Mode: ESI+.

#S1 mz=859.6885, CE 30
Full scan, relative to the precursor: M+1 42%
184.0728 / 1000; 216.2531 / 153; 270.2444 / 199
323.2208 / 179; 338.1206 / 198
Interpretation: Ion C48H96N2O8P+, likely [M+NH4]+ of C48H92NO8P; structure open. Retention 743 s.
Fragment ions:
  m/z 323.2208 C19H31O4+
  m/z 184.0728 C5H15NO4P+

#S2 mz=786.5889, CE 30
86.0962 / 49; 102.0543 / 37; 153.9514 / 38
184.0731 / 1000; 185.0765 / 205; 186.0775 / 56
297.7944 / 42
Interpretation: Tentatively the lipid PC 36:3 (C44H82NO8P, [M+H]+). The selected precursor is its M+2 isotope peak. Retention 742 s.

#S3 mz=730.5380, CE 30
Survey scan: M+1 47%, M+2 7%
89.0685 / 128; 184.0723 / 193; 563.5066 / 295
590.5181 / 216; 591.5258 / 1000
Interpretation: Ion formula probably C40H77NO8P+. Retention 743 s.
Fragment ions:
  m/z 184.0723 C5H15NO4P+

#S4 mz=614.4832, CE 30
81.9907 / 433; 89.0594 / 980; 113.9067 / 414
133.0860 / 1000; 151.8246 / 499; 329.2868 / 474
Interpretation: Ion C31H68NO10+, likely [M+NH4]+ of C31H64O10; structure open. The spectrum may be mixed. Retention 744 s.
Fragment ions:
  m/z 133.0860 C6H13O3+
  m/z 89.0594 C4H9O2+
Ranked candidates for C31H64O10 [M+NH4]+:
  CCCCCCCCCCCCCOCCOCCOCCOCCOCCOCCOCCOCCOCCO, p=20%
  something else, p=80%

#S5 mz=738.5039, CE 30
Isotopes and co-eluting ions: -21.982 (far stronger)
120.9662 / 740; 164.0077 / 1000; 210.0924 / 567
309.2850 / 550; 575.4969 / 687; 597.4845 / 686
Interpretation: Ion C39H74NNaO8P+, likely [M+Na]+ of C39H74NO8P; structure open. Retention 744 s.

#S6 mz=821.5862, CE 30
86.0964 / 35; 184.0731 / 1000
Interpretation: Ion formula probably C47H83NO8P+. Retention 743 s.

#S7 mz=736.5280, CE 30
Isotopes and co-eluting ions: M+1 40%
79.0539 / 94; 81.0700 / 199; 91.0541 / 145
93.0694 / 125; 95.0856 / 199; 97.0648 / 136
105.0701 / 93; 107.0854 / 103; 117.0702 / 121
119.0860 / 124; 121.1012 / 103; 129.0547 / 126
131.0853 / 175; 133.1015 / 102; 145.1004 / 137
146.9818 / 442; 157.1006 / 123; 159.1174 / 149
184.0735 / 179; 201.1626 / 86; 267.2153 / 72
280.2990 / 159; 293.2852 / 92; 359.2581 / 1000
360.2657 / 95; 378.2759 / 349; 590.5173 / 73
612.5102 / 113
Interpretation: Ion formula probably C42H75NO7P+. Retention 745 s.
Fragment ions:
  m/z 612.5102 C36H71NO4P+
  m/z 378.2759 C19H41NO4P+
  m/z 360.2657 C19H39NO3P+
  m/z 359.2581 C23H35O3+
  m/z 280.2990 C19H38N+
  m/z 201.1626 C15H21+
  m/z 184.0735 C5H15NO4P+
  m/z 159.1174 C12H15+
  m/z 157.1006 C12H13+
  m/z 145.1004 C11H13+
  m/z 133.1015 C10H13+
  m/z 131.0853 C10H11+
  m/z 129.0547 C6H9O3+
  m/z 121.1012 C9H13+
  m/z 119.0860 C9H11+
  m/z 117.0702 C9H9+
  m/z 107.0854 C8H11+
  m/z 105.0701 C8H9+
  m/z 97.0648 C6H9O+
  m/z 95.0856 C7H11+
  m/z 93.0694 C7H9+
  m/z 91.0541 C7H7+
  m/z 81.0700 C6H9+
  m/z 79.0539 C6H7+

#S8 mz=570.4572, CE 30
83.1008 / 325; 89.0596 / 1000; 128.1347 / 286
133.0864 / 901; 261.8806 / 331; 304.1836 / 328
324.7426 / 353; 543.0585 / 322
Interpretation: Ion formula probably C29H64NO9+. Retention 744 s.

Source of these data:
Species: Caenorhabditis elegans
MS platform: Thermo Orbitrap ID-X Tribrid
Study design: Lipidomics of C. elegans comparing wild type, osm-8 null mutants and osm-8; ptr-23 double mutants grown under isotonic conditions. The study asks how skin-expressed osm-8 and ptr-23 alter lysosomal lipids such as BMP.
Genotype: wild type
Time: day 1 adult
Medium: NGM plates with OP50, 51 mM NaCl
Method: positive mode lipidomics, C18
Material: whole worms (day 1 adults)
Data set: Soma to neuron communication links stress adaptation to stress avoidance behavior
